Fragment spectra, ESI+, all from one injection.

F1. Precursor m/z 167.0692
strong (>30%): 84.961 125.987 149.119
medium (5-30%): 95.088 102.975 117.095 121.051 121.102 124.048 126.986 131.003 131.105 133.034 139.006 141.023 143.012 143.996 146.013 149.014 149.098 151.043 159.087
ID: Formula: undetermined. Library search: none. It comes off at 210 s.

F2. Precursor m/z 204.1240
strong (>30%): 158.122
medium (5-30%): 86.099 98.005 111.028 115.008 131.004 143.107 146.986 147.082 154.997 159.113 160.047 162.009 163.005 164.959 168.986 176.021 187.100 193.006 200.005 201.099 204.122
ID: Ion formula C9H18NO4+; adduct and structure open. This scan alone may not settle the call. Much of the strong signal is not assigned to this ion. It comes off at 238 s.

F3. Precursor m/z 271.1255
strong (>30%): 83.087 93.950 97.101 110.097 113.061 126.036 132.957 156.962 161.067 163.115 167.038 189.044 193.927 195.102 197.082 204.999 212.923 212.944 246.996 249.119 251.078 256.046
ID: Formula: undetermined. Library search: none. It comes off at 251 s.

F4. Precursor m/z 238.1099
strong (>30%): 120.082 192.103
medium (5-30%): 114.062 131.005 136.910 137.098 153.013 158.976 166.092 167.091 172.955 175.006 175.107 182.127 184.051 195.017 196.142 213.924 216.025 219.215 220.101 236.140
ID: Precursor loses H2O to 220.101. Formula: undetermined. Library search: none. It comes off at 252 s.

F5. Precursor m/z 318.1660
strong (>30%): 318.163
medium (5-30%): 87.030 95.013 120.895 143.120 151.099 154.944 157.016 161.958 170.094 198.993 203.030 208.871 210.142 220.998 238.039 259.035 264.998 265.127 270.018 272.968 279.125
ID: Formula: undetermined. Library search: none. It comes off at 264 s.

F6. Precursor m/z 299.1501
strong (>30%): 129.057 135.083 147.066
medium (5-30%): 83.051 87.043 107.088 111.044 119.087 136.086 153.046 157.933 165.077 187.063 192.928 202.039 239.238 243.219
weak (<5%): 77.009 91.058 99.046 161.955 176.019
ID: Ion C15H23O6+, likely [M+H]+ of C15H22O6; structure open. This scan alone may not settle the call. It comes off at 266 s.
Peak formulas, by exact mass: 187.063 C8H11O5+; 165.077 C6H13O5+; 147.066 C6H11O4+; 129.057 C6H9O3+; 119.087 C9H11+; 111.044 C6H7O2+
Chance of each structure for C15H22O6 [M+H]+: Cc1ccc(C2OCC(O)C(C(O)C(O)CO)O2)cc1C 0.14; Cc1ccc(C2OC(CO)C(O)C(C(O)CO)O2)cc1C 0.07; Cc1ccc(C2OCC(O)C(C(O)C(O)CO)O2)c(C)c1 0.05; something else 0.74

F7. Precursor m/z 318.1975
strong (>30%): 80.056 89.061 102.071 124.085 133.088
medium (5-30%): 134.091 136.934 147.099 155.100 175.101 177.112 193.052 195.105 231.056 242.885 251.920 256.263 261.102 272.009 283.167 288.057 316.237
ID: Formula: undetermined. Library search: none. It comes off at 269 s.

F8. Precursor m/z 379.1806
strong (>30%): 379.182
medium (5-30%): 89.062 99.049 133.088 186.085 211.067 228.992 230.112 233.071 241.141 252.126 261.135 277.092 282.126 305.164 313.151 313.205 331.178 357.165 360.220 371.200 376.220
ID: Precursor loses CH4S to 331.178. Formula: undetermined. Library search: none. It comes off at 273 s.

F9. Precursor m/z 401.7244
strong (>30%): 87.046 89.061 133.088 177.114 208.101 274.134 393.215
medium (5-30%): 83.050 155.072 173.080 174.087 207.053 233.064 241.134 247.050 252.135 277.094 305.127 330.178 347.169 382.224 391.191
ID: Formula: undetermined. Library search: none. It comes off at 277 s.

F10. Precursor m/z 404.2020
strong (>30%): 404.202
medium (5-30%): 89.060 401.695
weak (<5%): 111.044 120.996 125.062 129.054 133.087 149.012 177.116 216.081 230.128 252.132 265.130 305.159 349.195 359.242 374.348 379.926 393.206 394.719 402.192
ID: Formula: undetermined. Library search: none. It comes off at 278 s.

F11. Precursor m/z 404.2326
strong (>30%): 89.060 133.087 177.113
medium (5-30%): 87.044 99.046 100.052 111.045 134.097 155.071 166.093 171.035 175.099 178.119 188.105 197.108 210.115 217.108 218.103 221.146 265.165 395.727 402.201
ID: Formula: undetermined. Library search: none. It comes off at 283 s.

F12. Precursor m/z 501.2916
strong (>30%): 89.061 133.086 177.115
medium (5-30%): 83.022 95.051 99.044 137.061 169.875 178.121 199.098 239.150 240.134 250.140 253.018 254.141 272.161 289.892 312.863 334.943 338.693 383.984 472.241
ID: Formula: undetermined. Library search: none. It comes off at 283 s.

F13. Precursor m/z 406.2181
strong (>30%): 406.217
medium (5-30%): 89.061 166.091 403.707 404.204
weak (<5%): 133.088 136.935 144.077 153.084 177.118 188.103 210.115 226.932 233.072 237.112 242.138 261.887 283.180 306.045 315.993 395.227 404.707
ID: Formula: undetermined. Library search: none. It comes off at 284 s.

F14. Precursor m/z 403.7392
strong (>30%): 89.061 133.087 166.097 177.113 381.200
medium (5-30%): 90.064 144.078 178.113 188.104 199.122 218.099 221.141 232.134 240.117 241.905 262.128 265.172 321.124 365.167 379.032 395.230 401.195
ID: Formula: undetermined. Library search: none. It comes off at 285 s.

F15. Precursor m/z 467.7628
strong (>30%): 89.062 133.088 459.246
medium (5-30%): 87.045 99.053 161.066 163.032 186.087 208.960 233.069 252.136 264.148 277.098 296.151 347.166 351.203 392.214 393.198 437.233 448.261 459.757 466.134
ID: Formula: undetermined. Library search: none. It comes off at 291 s.

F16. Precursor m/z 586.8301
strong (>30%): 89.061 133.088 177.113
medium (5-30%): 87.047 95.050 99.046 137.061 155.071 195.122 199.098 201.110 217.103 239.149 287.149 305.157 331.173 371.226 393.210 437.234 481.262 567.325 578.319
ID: Formula: undetermined. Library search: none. It comes off at 295 s.

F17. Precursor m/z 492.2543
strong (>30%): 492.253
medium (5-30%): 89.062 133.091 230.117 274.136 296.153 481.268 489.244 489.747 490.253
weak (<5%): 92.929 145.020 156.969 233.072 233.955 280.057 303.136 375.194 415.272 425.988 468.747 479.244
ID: Formula: undetermined. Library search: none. It comes off at 296 s.

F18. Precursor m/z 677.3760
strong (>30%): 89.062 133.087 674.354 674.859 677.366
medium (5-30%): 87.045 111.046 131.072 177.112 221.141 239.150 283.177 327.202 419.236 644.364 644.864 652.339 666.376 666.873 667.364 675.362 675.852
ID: Formula: undetermined. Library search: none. It comes off at 303 s.

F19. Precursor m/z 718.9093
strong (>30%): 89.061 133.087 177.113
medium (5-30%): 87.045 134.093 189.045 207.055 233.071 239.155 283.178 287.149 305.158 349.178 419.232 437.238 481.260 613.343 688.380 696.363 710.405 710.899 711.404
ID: Formula: undetermined. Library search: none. It comes off at 308 s.

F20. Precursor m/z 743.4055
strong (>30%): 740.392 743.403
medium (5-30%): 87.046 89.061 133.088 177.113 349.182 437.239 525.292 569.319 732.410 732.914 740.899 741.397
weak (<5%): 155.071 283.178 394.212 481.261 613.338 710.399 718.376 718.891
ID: Formula: undetermined. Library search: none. It comes off at 310 s.

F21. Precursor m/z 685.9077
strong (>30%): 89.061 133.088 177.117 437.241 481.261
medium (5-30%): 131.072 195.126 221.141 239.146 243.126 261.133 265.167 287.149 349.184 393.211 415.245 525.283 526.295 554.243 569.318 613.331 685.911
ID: Formula: undetermined. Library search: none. It comes off at 310 s.

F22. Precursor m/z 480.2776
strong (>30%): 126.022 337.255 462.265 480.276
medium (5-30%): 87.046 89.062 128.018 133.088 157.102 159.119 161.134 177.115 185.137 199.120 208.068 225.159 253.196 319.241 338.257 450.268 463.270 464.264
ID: Formula: undetermined. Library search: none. It comes off at 317 s.

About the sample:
Organism or sample type: Mus musculus
Instrument: maXis 4G
Preparation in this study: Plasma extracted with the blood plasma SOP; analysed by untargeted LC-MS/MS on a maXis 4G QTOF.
This injection: group: specific-pathogen-free mouse
Dataset: Nobel twin study blood plasma
Repository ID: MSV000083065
